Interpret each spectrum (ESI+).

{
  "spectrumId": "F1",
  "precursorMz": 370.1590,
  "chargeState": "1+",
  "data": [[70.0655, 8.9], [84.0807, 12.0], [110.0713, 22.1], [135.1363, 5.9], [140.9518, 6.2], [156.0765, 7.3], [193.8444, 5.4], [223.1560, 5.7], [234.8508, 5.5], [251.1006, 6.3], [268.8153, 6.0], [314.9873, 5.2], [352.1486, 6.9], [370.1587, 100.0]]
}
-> Best ion formula, uncertain: C14H25N3NaO7+. This ion alone may not settle the call. Elutes at 22 s.
Peak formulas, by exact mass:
  70.0655 = C4H8N+
  84.0807 = C5H10N+
  110.0713 = C5H8N3+
  156.0765 = C6H10N3O2+
  223.1560 = C13H21NO2+•
  251.1006 = C10H16N2NaO4+
  352.1486 = C14H23N3NaO6+ loss of H2O
  370.1587 = precursor

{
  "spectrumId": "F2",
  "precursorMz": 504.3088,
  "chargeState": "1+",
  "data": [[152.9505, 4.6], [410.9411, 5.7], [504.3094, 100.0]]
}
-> Best ion formula, uncertain: C27H47NNaO4S+. This ion alone may not settle the call. Elutes at 263 s.

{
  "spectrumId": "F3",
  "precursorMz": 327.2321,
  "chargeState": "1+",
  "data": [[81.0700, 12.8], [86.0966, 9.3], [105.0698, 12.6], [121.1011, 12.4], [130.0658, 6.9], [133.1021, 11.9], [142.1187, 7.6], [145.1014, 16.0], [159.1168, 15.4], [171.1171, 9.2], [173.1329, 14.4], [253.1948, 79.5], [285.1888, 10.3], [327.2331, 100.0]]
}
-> By mass alone: 173.1329 C13H17+, 171.1171 C13H15+, 159.1168 C12H15+, 145.1014 C11H13+, 121.1011 C9H13+, 105.0698 C8H9+, 86.0966 C5H12N+, 81.0700 C6H9+. Elutes at 213 s.

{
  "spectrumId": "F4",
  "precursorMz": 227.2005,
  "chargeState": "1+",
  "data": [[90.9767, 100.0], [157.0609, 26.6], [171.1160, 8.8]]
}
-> Best ion formula, uncertain: C14H27O2+. Some main peaks are unassigned, so the spectrum may be mixed. Elutes at 334 s.

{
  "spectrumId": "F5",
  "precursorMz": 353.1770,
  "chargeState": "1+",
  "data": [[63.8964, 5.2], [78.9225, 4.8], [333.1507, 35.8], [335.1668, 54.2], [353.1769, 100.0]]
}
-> Likely formula C20H21FN4O ([M+H]+, ion C20H22FN4O+). Elutes at 387 s.
Peak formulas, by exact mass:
  335.1668 = C20H20FN4+ loss of H2O
  353.1769 = precursor

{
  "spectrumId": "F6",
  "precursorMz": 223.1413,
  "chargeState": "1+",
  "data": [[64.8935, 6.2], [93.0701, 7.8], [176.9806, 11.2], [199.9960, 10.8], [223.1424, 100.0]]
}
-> Composition C10H20N2NaO2+; not identified further. This ion alone may not settle the call. Elutes at 274 s.

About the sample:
Sample origin: Rattus
MS platform: Q Exactive
Preparation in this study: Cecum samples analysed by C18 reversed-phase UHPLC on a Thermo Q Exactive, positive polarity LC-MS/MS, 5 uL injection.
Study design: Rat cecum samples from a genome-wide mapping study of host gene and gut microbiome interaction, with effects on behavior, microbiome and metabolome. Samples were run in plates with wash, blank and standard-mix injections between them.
Material: cecum
Method: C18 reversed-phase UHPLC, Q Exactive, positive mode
Data set: SEED - Rat Cecum
Keywords: SEED, CMI, rat, cecum
